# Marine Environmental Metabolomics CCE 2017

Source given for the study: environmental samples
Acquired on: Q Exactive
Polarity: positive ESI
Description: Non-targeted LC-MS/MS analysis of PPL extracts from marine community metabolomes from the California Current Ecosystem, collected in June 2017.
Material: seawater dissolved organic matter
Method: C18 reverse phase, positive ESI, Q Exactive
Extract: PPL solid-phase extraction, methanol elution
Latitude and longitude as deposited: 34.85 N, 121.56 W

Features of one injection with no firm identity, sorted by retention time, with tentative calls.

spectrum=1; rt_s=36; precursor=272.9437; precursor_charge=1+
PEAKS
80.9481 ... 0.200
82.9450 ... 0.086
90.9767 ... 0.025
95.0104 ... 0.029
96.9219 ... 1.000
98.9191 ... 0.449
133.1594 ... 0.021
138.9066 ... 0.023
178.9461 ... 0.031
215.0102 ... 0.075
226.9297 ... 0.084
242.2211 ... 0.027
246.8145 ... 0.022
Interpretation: Reads as inorganic or metal-containing ion. Confidence 0.80.

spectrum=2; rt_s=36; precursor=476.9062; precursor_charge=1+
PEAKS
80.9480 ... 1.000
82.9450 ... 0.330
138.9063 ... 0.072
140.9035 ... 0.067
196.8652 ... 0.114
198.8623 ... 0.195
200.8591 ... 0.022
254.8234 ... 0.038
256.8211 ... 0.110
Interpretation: Reads as inorganic or metal-containing ion. Confidence 0.80.

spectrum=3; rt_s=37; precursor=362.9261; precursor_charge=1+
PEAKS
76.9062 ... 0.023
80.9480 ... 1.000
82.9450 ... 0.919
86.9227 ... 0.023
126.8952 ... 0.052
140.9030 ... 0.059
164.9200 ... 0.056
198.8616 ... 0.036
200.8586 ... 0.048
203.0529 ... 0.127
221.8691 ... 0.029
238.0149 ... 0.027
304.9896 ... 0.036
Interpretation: Reads as inorganic or metal-containing ion. Confidence 0.80.

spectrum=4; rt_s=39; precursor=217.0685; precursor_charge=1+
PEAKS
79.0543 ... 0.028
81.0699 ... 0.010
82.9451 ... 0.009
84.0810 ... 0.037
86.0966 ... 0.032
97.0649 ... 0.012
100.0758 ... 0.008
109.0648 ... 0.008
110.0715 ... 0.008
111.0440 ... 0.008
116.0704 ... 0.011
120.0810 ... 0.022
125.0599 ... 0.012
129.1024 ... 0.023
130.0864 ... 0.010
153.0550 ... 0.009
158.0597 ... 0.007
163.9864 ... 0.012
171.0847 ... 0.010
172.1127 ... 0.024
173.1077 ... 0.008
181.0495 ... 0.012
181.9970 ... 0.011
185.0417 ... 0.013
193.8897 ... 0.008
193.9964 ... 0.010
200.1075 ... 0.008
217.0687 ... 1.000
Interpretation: Losses from the precursor: CH4O to 185.0417. Low-mass fragments fit 110.0715 C5H8N3+, 79.0543 C6H7+. Commonly read as 110.0715 (histidine immonium), though other structures fit.

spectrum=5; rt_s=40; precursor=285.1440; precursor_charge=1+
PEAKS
138.0551 ... 0.013 "C7H8NO2+"
179.0812 ... 0.005
193.0971 ... 0.005
195.1124 ... 0.018 "C10H15N2O2+ (loss of C3H6O3)"
197.0920 ... 0.266 "C9H13N2O3+ (loss of C4H8O2)"
211.1074 ... 0.005
224.1158 ... 0.027 "C11H16N2O3+•"
225.1234 ... 0.029 "C11H17N2O3+ (loss of C2H4O2)"
226.1312 ... 0.094 "C11H18N2O3+•"
239.1024 ... 0.048 "C11H15N2O4+ (loss of C2H6O)"
239.1389 ... 0.029 "C12H19N2O3+ (loss of CH2O2)"
241.0817 ... 0.127 "C10H13N2O5+ (loss of C3H8)"
245.1134 ... 0.008
252.1103 ... 0.042 "C12H16N2O4+•"
267.1350 ... 0.010
270.1207 ... 0.155 "C12H18N2O5+•"
285.1440 ... 1.000 "C13H21N2O5+ precursor"
Interpretation: [M+H]+ of C13H20N2O5; probably Palythene, CC=CNC1=C(OC)C(=NCC(=O)O)CC(O)(CO)C1 or a near isomer. Class: Carboxylic acids and derivatives. Confidence 0.75.
Chance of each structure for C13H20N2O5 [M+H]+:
  Palythene, CC=CNC1=C(OC)C(=NCC(=O)O)CC(O)(CO)C1: 49%
  none of these: 51%

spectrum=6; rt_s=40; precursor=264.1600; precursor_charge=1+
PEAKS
83.0492 ... 0.030 "C5H7O+"
144.0656 ... 0.039 "C6H10NO3+"
160.1120 ... 0.010 "C11H14N+"
176.1066 ... 0.008 "C11H14NO+ (loss of C4H8O2)"
182.0577 ... 0.012
190.1229 ... 0.008 "C12H16NO+ (loss of C3H6O2)"
196.0965 ... 0.034 "C10H14NO3+ (loss of C5H8)"
200.1069 ... 0.010 "C13H14NO+ (loss of C2H8O2)"
202.1234 ... 0.008 "C13H16NO+ (loss of C2H6O2)"
204.1015 ... 0.007 "C12H14NO2+ (loss of C3H8O)"
218.1171 ... 0.019 "C13H16NO2+ (loss of C2H6O)"
220.1338 ... 0.013 "C13H18NO2+ (loss of C2H4O)"
246.1119 ... 0.045
246.1504 ... 0.014
264.1593 ... 1.000 "C15H22NO3+ precursor"
Interpretation: Ion formula C15H22NO3+; adduct and structure open. A better scan would help confirm this. Confidence 0.90.

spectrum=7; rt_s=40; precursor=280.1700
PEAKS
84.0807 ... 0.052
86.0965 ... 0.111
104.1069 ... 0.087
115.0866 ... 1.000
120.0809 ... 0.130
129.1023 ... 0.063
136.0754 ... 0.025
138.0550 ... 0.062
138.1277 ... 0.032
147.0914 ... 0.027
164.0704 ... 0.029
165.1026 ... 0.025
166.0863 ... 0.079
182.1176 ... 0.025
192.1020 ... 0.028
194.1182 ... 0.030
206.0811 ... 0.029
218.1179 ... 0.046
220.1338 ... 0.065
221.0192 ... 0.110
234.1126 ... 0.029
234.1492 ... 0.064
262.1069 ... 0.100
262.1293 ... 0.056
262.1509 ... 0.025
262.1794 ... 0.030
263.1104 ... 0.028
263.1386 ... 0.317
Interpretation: Low-mass fragments fit 129.1023 C6H13N2O+, 120.0809 C8H10N+, 115.0866 C5H11N2O+, 104.1069 C5H14NO+, 86.0965 C5H12N+, 84.0807 C5H10N+.

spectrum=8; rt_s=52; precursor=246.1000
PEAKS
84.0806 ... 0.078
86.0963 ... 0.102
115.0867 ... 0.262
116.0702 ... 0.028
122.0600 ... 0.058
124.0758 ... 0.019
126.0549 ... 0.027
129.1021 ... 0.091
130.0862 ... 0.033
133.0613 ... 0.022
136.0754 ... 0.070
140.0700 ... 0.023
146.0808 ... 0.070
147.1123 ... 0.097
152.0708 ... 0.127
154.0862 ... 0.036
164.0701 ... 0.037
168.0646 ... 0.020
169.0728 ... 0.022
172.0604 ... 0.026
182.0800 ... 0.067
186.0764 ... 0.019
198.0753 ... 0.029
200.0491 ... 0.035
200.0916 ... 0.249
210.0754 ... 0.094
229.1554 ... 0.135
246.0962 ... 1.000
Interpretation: Low-mass fragments fit 154.0862 C8H12NO2+, 152.0708 C8H10NO2+, 130.0862 C6H12NO2+, 129.1021 C6H13N2O+, 126.0549 C6H8NO2+, 124.0758 C7H10NO+, 122.0600 C7H8NO+, 116.0702 C5H10NO2+, 115.0867 C5H11N2O+, 86.0963 C5H12N+, 84.0806 C5H10N+. Commonly read as 86.0963 (leucine or isoleucine immonium), 84.0806 (lysine or pipecolate immonium), though other structures fit.
